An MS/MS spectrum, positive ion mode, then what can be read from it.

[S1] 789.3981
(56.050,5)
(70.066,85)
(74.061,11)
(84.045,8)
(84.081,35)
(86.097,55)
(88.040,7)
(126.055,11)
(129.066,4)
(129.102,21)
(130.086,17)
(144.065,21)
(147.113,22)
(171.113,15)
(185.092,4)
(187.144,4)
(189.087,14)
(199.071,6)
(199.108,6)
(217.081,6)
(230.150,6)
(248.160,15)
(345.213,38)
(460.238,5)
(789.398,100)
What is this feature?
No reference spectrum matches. No confident formula. By mass alone: 147.113 C6H15N2O2+, 144.065 C6H10NO3+, 130.086 C6H12NO2+, 129.102 C6H13N2O+, 126.055 C6H8NO2+, 88.040 C3H6NO2+, 86.097 C5H12N+, 84.081 C5H10N+, 84.045 C4H6NO+, 74.061 C3H8NO+. Collision energy 27.5.

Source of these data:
Source given for the study: Scutellaria barbata
Mass spectrometer: Q Exactive
Title: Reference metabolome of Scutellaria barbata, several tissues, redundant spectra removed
